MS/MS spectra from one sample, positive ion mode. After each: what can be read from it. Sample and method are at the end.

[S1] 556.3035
105.070 100 C8H9+
556.301 30 C28H47NO8P+ precursor
106.074 8
89.059 7
554.323 6
133.085 6
225.129 3
103.054 3
Interpretation: Tentative composition C28H47NO8P+. This spectrum alone may not be enough to confirm it. Eluted at 13.6 min.

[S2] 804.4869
105.069 100 C8H9+
804.487 96 C44H70NO12+ precursor
89.059 46
225.128 31
133.085 29
147.080 10 C10H11O+
121.064 10 C8H9O+
787.460 8 C44H67O12+ (loss of NH3)
269.153 7 C18H21O2+
106.073 7
131.085 7 C10H11+
87.044 6 C4H7O2+
177.113 6
226.130 6
209.118 4
Interpretation: Likely formula C44H66O12 ([M+NH4]+, ion C44H70NO12+). Eluted at 12.4 min.

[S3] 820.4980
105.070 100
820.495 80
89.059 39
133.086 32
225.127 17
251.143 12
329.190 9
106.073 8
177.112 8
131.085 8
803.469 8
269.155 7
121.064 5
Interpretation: Fragments with one fitting formula: 133.086 C6H13O3+, 131.085 C10H11+, 105.070 C8H9+, 89.059 C4H9O2+. Commonly read as 133.086 (polyethylene glycol unit), 89.059 (polyethylene glycol unit), though other structures fit. Eluted at 13.9 min.

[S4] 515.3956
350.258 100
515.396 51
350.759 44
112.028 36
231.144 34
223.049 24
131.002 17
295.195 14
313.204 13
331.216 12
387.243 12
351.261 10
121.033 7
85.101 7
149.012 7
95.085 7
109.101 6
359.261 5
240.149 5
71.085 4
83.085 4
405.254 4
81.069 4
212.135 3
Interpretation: Fragments with one fitting formula: 109.101 C8H13+, 95.085 C7H11+, 85.101 C6H13+. Eluted at 14.6 min.

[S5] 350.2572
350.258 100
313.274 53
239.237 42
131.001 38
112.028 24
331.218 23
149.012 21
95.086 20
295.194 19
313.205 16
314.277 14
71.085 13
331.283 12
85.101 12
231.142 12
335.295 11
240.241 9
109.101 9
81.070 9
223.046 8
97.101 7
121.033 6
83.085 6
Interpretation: Fragments with one fitting formula: 109.101 C8H13+, 97.101 C7H13+, 95.086 C7H11+, 85.101 C6H13+, 83.085 C6H11+, 81.070 C6H9+, 71.085 C5H11+. Eluted at 14.7 min.

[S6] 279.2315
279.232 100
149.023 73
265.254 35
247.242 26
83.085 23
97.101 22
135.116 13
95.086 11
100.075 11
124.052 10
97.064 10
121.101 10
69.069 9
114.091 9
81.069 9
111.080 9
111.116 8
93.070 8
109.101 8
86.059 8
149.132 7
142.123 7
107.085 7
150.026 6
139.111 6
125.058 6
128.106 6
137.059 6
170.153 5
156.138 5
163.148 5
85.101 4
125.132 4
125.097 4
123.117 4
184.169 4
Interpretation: Tentative composition C18H31O2+. Eluted at 14.8 min.

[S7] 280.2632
149.023 100
95.085 35 C7H11+
280.263 33 C18H34NO+ precursor
263.237 30 C18H31O+ (loss of NH3)
81.069 29 C6H9+
109.101 18 C8H13+
245.226 18 C18H29+ (loss of H2O + NH3)
83.085 15 C6H11+
150.027 10
97.101 9 C7H13+
93.069 8 C7H9+
91.054 8 C7H7+
133.101 8 C10H13+
69.069 8 C5H9+
79.053 7 C6H7+
119.085 7 C9H11+
114.091 7 C6H12NO+
121.101 7 C9H13+
100.075 7 C5H10NO+
123.116 6 C9H15+
105.070 6 C8H9+
107.085 5 C8H11+
165.164 5 C12H21+
264.240 5
147.117 5 C11H15+
128.107 4 C7H14NO+
121.030 4
67.054 4 C5H7+
156.140 4
137.132 4
149.133 4
135.117 4
163.148 3
161.131 3
142.123 3
151.148 3
Interpretation: Ion formula C18H34NO+; adduct and structure open. Eluted at 13.7 min.

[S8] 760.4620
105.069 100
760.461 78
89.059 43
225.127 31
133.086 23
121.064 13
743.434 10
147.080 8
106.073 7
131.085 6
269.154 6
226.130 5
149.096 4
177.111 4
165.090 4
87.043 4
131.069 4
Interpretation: Losses from the precursor: NH3 to 743.434. Fragments with one fitting formula: 133.086 C6H13O3+, 131.085 C10H11+, 121.064 C8H9O+, 105.069 C8H9+, 89.059 C4H9O2+. Commonly read as 133.086 (polyethylene glycol unit), 89.059 (polyethylene glycol unit), though other structures fit. Eluted at 12.4 min.

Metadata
Sample origin: Burkholderia cenocepacia
Instrument: impact II
Preparation in this study: Cultures extracted with ethyl acetate or C18 SPE; extracts analysed by UPLC-HRMS/MS on a Bruker impact II in positive mode.
Sample: extract: C18 SPE; genotype: wild type; method: positive mode, impact II; medium: M9 minimal medium; strain: J2315
Dataset: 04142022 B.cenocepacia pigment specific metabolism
